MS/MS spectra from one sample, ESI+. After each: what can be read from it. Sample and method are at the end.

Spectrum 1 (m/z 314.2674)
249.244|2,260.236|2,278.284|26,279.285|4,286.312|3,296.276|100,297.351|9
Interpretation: Best ion formula, uncertain: C18H36NO3+. Some main peaks are unassigned, so the spectrum may be mixed. Eluted at 1392 s.

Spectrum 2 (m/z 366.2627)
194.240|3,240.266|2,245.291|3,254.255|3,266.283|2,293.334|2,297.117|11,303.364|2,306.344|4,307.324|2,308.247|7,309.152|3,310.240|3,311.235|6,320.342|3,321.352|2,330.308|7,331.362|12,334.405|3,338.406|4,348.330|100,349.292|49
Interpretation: Best ion formula, uncertain: C21H36NO4+. This scan alone may not settle the call. Some main peaks are unassigned, so the spectrum may be mixed. Eluted at 837 s.

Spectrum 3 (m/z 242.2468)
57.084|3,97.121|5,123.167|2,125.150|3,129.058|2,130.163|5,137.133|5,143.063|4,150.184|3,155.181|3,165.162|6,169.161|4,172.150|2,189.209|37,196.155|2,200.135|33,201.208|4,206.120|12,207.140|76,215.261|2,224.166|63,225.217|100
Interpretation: Best ion formula, uncertain: C15H32NO+. Eluted at 1252 s.

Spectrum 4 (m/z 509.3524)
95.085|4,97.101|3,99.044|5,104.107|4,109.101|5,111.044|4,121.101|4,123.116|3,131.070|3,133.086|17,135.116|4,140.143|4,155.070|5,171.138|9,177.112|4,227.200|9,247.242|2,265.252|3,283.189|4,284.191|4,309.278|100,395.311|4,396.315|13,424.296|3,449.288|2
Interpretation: Small ions: 171.138 C10H19O2+, 155.070 C8H11O3+, 133.086 C6H13O3+, 99.044 C5H7O2+. Eluted at 1388 s.

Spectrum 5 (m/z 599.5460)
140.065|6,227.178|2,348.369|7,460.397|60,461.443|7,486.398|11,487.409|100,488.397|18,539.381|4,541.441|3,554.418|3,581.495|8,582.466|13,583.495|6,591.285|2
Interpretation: Ion formula C35H67N8+; adduct and structure open. This scan alone may not settle the call. Eluted at 915 s.

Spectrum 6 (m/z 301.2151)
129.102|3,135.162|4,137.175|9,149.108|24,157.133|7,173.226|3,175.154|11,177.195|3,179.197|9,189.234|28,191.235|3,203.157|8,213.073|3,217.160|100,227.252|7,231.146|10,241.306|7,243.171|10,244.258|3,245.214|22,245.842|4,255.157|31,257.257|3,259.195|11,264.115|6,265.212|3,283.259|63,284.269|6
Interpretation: Ion formula C20H29O2+; adduct and structure open. This scan alone may not settle the call. Eluted at 1064 s.

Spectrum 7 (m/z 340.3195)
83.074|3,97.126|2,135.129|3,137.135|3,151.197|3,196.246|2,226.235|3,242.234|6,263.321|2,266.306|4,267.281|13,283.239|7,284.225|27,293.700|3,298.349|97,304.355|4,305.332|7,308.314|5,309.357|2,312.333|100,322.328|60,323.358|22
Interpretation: Best ion formula, uncertain: C21H42NO2+. Some main peaks are unassigned, so the spectrum may be mixed. Eluted at 1272 s.

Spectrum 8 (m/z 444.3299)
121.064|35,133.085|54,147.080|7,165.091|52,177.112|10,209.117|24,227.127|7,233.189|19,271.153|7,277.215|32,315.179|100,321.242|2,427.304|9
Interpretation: Likely CC(C)(C)CC(C)(C)c1ccc(OCCOCCOCCOCCOCCO)cc1 (C24H42O6, [M+NH4]+). Class: Benzene and substituted derivatives. Eluted at 818 s.
Candidates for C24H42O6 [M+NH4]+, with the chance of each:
CC(C)(C)CC(C)(C)c1ccc(OCCOCCOCCOCCOCCO)cc1 71%
CCCCCC(C)(C)c1ccc(OCCOCCOCCOCCOCCO)cc1 4%
something else 25%
Peaks:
121.064 C8H9O+
147.080 C10H11O+
165.091 C10H13O2+
209.117 C12H17O3+
227.127 C12H19O4+
233.189 C16H25O+ (*CCOc1ccc(C(C)(C)CC(C)(C)C)cc1)
271.153 C14H23O5+ (C10H23NO lost)
315.179 C16H27O6+ (*c1ccc(OCCOCCOCCOCCOCCO)cc1)
427.304 C24H43O6+ (NH3 lost)

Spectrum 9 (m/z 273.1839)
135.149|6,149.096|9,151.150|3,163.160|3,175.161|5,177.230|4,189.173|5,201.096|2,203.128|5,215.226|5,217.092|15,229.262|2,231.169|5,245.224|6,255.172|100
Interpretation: Best ion formula, uncertain: C18H25O2+. Eluted at 717 s.

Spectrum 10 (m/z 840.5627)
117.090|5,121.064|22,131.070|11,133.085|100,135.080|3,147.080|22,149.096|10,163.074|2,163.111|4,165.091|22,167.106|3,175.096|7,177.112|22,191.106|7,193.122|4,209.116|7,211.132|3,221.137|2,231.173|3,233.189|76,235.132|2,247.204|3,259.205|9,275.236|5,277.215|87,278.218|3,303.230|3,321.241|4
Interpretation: Ion C42H82NO15+, likely [M+NH4]+ of C42H78O15; structure open. Eluted at 727 s.
Candidates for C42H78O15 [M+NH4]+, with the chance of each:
Triton X-100.14, CC(C)(C)CC(C)(C)c1ccc(OCCOCCOCCOCCOCCOCCOCCOCCOCCOCCOCCOCCOCCOCCO)cc1 45%
CCCCCCCCc1ccc(OCCOCCOCCOCCOCCOCCOCCOCCOCCOCCOCCOCCOCCOCCO)cc1 15%
something else 40%
Peaks:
117.090 C6H13O2+
121.064 C8H9O+
131.070 C6H11O3+
133.085 C6H13O3+
147.080 C10H11O+
149.096 C10H13O+
163.111 C11H15O+
165.091 C10H13O2+
175.096 C8H15O4+
177.112 C8H17O4+
191.106 C12H15O2+
209.116 C12H17O3+
233.189 C16H25O+
259.205 C18H27O+
275.236 C19H31O+
277.215 C18H29O2+
321.241 C20H33O3+

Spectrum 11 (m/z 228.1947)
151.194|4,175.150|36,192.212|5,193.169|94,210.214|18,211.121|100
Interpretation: Best ion formula, uncertain: C13H26NO2+. Some main peaks are unassigned, so the spectrum may be mixed. Eluted at 1291 s.

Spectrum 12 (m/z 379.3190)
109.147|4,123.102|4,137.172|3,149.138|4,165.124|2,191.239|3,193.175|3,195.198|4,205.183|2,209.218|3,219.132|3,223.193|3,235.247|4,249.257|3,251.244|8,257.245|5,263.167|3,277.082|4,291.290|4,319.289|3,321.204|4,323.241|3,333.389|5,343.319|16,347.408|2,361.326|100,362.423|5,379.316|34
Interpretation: Ion formula C24H43O3+; adduct and structure open. This scan alone may not settle the call. Some main peaks are unassigned, so the spectrum may be mixed. Eluted at 1147 s.

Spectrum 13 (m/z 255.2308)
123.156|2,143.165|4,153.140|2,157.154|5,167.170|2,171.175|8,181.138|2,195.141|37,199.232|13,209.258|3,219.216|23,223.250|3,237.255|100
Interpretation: Best ion formula, uncertain: C16H31O2+. Possibly formed in the source. Some main peaks are unassigned, so the spectrum may be mixed. Eluted at 1158 s.

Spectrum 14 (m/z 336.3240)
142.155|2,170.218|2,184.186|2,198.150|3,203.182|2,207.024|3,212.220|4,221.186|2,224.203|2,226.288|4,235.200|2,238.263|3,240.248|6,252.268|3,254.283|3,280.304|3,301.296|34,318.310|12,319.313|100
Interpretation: Ion formula C22H42NO+; adduct and structure open. This scan alone may not settle the call. Some main peaks are unassigned, so the spectrum may be mixed. Eluted at 1009 s.

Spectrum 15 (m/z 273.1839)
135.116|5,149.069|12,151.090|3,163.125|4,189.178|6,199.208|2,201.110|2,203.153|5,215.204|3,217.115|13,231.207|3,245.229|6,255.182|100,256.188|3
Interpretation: Ion formula C18H25O2+; adduct and structure open. This scan alone may not settle the call. Some main peaks are unassigned, so the spectrum may be mixed. Eluted at 783 s.

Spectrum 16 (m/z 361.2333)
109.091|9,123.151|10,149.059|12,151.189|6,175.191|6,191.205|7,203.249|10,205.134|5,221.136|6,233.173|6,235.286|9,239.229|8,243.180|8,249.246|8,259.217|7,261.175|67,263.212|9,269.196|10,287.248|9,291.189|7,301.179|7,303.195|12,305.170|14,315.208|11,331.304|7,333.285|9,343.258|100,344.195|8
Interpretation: Best ion formula, uncertain: C20H34NaO4+. Another ion of the same compound would help confirm this. Eluted at 900 s.

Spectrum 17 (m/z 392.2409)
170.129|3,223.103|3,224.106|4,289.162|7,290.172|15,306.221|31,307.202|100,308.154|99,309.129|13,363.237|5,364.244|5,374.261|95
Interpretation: Best ion formula, uncertain: C22H34NO5+. Some main peaks are unassigned, so the spectrum may be mixed. Eluted at 863 s.

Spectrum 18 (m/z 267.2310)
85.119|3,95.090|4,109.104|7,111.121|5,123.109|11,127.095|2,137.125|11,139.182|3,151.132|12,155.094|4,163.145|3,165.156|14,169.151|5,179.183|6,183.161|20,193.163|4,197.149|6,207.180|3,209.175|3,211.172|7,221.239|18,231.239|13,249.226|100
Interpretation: Ion formula C17H31O2+; adduct and structure open. This scan alone may not settle the call. Some main peaks are unassigned, so the spectrum may be mixed. Eluted at 1122 s.

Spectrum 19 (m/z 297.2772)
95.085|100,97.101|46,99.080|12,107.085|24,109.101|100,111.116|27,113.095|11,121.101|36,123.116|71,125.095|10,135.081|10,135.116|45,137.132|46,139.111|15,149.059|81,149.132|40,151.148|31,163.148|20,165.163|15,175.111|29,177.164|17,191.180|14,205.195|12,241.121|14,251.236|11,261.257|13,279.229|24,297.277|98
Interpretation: Ion C19H37O2+, likely [M+H]+ of C19H36O2; structure open. Eluted at 1139 s.
Peaks:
95.085 C7H11+
97.101 C7H13+
99.080 C6H11O+ (C13H26O lost)
107.085 C8H11+ (C11H26O2 lost)
109.101 C8H13+ (C11H24O2 lost)
111.116 C8H15+ (C11H22O2 lost)
113.095 C7H13O+ (C12H24O lost)
121.101 C9H13+ (C10H24O2 lost)
123.116 C9H15+ (C10H22O2 lost)
125.095 C8H13O+ (C11H24O lost)
135.116 C10H15+ (C9H22O2 lost)
137.132 C10H17+ (C9H20O2 lost)
139.111 C9H15O+ (C10H22O lost)
149.132 C11H17+ (C8H20O2 lost)
151.148 C11H19+ (C8H18O2 lost)
163.148 C12H19+ (C7H18O2 lost)
165.163 C12H21+ (C7H16O2 lost)
251.236 C17H31O+ (C2H6O lost)
261.257 C19H33+ (2 H2O lost)
297.277 precursor

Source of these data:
Species: Homo sapiens
MS platform: LTQ Orbitrap Velos
This injection: extract: MPLEx chloroform phase (lipids); treatment: mock infection; time: 36 h; material: primary human microvascular endothelial cells; method: lipidomics, positive mode, HSS T3 column, LTQ Orbitrap Velos
Study: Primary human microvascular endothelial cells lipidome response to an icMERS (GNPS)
